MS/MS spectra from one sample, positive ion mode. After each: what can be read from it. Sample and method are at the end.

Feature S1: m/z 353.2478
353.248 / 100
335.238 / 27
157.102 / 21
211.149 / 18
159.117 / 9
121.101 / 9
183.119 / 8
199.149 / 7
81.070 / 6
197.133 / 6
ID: Composition C24H33O2+; not identified further. Observed at 254 s.

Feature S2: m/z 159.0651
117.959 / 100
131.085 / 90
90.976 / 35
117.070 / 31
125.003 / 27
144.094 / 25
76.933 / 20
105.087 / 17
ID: Best ion formula, uncertain: C7H11O4+. This scan alone may not settle the call. Observed at 239 s.

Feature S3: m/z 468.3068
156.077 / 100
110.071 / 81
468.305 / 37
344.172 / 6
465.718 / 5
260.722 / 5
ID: Main product ions: 156.077 C6H10N3O2+, 110.071 C5H8N3+. Best ion formula, uncertain: C24H42N3O6+. Observed at 214 s.

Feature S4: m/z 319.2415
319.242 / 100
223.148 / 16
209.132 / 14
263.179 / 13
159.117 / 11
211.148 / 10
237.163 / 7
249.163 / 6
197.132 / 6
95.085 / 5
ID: Assigned ions: 263.179 C20H23+, 237.163 C18H21+, 223.148 C17H19+, 211.148 C16H19+, 209.132 C16H17+, 159.117 C12H15+. Best ion formula, uncertain: C24H31+. Observed at 271 s.

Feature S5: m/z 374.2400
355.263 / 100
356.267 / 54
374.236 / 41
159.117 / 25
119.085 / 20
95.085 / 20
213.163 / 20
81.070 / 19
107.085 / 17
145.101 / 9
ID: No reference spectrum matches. No formula scored well. Low-mass fragments fit 159.117 C12H15+, 119.085 C9H11+, 95.085 C7H11+. Observed at 256 s.

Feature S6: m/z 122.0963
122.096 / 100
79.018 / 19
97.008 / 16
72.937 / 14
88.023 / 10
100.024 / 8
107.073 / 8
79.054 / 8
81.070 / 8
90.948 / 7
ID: Composition C8H12N+; not identified further. This scan alone may not settle the call. Observed at 245 s.

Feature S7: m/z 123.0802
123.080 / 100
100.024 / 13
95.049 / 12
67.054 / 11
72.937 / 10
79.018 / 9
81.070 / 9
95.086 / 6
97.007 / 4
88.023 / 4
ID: Fragments: 95.049 C6H7O+, 67.054 C5H7+. Ion C8H11O+, likely [M+H]+ of C8H10O; structure open. Observed at 222 s.

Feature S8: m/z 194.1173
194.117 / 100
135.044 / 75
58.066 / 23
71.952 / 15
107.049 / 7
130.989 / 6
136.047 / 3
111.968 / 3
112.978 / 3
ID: Ion C11H16NO2+, likely [M]+ of C11H16NO2; structure open. Observed at 240 s.
Candidates for C11H16NO2 [M]+, with the chance of each: (4-carboxyphenyl)methyl-trimethylazanium, C[N+](C)(C)Cc1ccc(C(=O)O)cc1: 48% | (3-carboxyphenyl)methyl-trimethylazanium, C[N+](C)(C)Cc1cccc(C(=O)O)c1: 3% | not listed: 49%

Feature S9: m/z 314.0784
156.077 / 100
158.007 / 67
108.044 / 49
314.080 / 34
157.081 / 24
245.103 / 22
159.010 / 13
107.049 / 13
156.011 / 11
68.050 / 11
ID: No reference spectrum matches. No formula scored well. Low-mass fragments fit 156.077 C6H10N3O2+, 108.044 C6H6NO+, 107.049 C7H7O+. Observed at 217 s.

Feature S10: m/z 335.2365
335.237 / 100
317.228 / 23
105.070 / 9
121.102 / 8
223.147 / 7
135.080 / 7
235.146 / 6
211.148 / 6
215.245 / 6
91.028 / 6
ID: Composition C24H31O+; not identified further. This scan alone may not settle the call. Observed at 236 s.

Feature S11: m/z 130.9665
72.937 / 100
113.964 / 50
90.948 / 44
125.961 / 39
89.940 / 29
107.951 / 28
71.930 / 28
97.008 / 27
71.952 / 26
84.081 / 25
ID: Likely inorganic or metal-containing ion. Observed at 186 s.

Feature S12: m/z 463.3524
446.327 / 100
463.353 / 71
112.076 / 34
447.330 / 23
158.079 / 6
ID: Best ion formula, uncertain: C27H47N2O4+. Observed at 224 s.

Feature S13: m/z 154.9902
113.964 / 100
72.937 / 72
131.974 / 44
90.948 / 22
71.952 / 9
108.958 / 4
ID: Likely inorganic or metal-containing ion. Observed at 198 s.

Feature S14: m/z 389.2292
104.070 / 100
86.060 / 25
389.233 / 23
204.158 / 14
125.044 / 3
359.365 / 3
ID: Best ion formula, uncertain: C21H34NaO5+. This scan alone may not settle the call. Much of the strong signal is not assigned to this ion. Observed at 230 s.

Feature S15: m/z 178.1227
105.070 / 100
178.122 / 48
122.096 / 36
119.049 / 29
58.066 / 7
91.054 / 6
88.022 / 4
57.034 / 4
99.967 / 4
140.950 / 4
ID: Main product ions: 122.096 C8H12N+, 119.049 C8H7O+, 105.070 C8H9+, 91.054 C7H7+, 58.066 C3H8N+. [M+H]+ of C11H15NO, probably N-Phenethylpropionamide, CCC(=O)NCCc1ccccc1. Class: Benzene and substituted derivatives. Observed at 208 s.
Candidates for C11H15NO [M+H]+, with the chance of each: N-Phenethylpropionamide, CCC(=O)NCCc1ccccc1: 76% | not listed: 24%

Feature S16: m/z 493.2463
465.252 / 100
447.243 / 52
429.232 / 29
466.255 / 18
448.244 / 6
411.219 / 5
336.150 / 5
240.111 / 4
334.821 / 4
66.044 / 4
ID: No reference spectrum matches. Tentative formulas, best first: C32H33N2O3+ (65% of fragment height). Neutral losses: CO to 465.252. Observed at 280 s.

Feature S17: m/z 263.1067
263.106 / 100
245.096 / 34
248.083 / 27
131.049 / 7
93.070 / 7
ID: Ion C18H15O2+, likely [M+H]+ of C18H14O2; structure open. Observed at 185 s.
Candidates for C18H14O2 [M+H]+, with the chance of each: 2,7-Dihydroxy-1,6-dimethylpyrene, Cc1c(O)cc2ccc3c(C)c(O)cc4ccc1c2c43: 23% | 2,7-dimethylpyrene-1,3-diol, Cc1cc2ccc3c(O)c(C)c(O)c4ccc(c1)c2c34: 4% | not listed: 73%

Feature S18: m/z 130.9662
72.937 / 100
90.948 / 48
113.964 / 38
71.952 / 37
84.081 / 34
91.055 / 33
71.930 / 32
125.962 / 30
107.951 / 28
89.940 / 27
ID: Likely inorganic or metal-containing ion. Observed at 217 s.

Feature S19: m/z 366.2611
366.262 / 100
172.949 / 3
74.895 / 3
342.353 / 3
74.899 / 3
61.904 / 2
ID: Composition C19H37NNaO4+; not identified further. This scan alone may not settle the call. Observed at 233 s.

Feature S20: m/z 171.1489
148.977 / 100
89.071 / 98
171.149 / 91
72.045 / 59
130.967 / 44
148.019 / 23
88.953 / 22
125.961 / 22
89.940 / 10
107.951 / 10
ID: Best ion formula, uncertain: C9H19N2O+. Observed at 248 s.

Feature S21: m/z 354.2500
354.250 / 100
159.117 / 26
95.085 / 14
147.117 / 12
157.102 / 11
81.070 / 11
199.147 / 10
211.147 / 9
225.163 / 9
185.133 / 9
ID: Best ion formula, uncertain: C24H33O2+. The selected precursor is its M+1 isotope peak. Observed at 238 s.

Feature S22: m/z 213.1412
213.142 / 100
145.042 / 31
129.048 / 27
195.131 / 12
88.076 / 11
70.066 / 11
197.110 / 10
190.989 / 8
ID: Likely inorganic or metal-containing ion. This scan alone may not settle the call. Observed at 217 s.

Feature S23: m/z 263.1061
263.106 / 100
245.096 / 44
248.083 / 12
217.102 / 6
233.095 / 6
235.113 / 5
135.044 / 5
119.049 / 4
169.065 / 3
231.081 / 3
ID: Ion C18H15O2+, likely [M+H]+ of C18H14O2; structure open. Observed at 255 s.

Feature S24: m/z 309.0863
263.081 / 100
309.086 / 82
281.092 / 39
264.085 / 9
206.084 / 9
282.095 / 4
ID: [M+H]+ of C17H12N2O4, probably Flazin, O=C(O)c1cc2c([nH]c3ccccc32)c(-c2ccc(CO)o2)n1. Observed at 228 s.
Candidates for C17H12N2O4 [M+H]+, with the chance of each: Flazin, O=C(O)c1cc2c([nH]c3ccccc32)c(-c2ccc(CO)o2)n1: 75% | not listed: 25%

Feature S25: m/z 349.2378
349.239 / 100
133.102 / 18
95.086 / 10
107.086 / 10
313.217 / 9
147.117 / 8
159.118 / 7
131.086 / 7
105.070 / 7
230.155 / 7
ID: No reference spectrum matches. No formula scored well. Neutral losses: 2 H2O to 313.217. Low-mass fragments fit 147.117 C11H15+, 107.086 C8H11+, 95.086 C7H11+. Observed at 211 s.

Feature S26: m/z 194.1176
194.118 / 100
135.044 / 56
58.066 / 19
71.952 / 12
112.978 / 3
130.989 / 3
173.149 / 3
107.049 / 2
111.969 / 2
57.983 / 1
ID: Fragment formulas: 135.044 C8H7O2+, 107.049 C7H7O+, 58.066 C3H8N+. Ion C11H16NO2+, likely [M]+ of C11H16NO2; structure open. Observed at 197 s.
Candidates for C11H16NO2 [M]+, with the chance of each: (4-carboxyphenyl)methyl-trimethylazanium, C[N+](C)(C)Cc1ccc(C(=O)O)cc1: 48% | (3-carboxyphenyl)methyl-trimethylazanium, C[N+](C)(C)Cc1cccc(C(=O)O)c1: 3% | not listed: 49%

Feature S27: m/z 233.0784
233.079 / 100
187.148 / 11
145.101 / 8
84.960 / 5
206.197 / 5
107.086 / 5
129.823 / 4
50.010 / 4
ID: Composition C11H14NaO4+; not identified further. This scan alone may not settle the call. Observed at 204 s.

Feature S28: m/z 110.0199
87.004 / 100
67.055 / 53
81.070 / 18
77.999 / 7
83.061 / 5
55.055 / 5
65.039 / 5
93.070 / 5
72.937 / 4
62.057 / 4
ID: Reads as magnesium adduct ion (MgC2H4N3O+). This scan alone may not settle the call. Observed at 226 s.

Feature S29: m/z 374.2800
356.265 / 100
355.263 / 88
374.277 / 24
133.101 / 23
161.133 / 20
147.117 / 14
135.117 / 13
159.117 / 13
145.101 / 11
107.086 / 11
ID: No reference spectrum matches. No formula scored well. Low-mass fragments fit 161.133 C12H17+, 147.117 C11H15+, 133.101 C10H13+. Observed at 256 s.

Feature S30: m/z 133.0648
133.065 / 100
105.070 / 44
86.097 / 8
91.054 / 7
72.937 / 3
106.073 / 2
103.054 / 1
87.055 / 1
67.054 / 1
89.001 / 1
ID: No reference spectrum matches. No formula scored well. Neutral losses: CO to 105.070, C2H2O to 91.054. Low-mass fragments fit 105.070 C8H9+, 91.054 C7H7+, 86.097 C5H12N+. Observed at 196 s.

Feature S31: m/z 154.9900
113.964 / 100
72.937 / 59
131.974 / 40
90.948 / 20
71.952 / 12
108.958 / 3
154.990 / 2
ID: Likely inorganic or metal-containing ion. Observed at 254 s.

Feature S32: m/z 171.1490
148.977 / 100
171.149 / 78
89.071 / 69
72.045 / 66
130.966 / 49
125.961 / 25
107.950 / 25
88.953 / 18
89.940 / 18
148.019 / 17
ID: Fragment formulas: 89.071 C3H9N2O+, 72.045 C3H6NO+. Best ion formula, uncertain: C9H19N2O+. Observed at 221 s.

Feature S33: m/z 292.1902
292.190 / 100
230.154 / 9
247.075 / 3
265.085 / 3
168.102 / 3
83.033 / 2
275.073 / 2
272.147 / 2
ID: Best ion formula, uncertain: C17H26NO3+. This scan alone may not settle the call. Observed at 193 s.

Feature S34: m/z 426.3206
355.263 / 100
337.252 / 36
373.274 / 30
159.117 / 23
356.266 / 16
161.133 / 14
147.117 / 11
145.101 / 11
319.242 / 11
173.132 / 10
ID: Assigned ions: 373.274 C24H37O3+, 355.263 C24H35O2+, 337.252 C24H33O+, 159.117 C12H15+. [M+NH4]+ of C24H40O5, probably Muricholic acid, CC(CCC(=O)O)C1CCC2C3C(O)C(O)C4CC(O)CCC4(C)C3CCC12C. Class: Steroids and steroid derivatives. Observed at 271 s.
Candidates for C24H40O5 [M+NH4]+, with the chance of each: Muricholic acid, CC(CCC(=O)O)C1CCC2C3C(O)C(O)C4CC(O)CCC4(C)C3CCC12C: 73% | CC(CCC(=O)O)C1CCC2C3C(O)CC4CC(O)CCC4(C)C3C(O)CC12C: 5% | not listed: 22%

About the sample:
Organism or sample type: Rattus
MS platform: Q Exactive
Study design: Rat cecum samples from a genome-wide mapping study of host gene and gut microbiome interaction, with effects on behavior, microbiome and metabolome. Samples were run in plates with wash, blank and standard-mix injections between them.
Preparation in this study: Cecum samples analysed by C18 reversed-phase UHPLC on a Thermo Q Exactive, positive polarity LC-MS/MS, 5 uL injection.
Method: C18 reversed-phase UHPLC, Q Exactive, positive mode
Material: cecum
Project: SEED - Rat Cecum
Tags: SEED, CMI, rat, cecum
MassIVE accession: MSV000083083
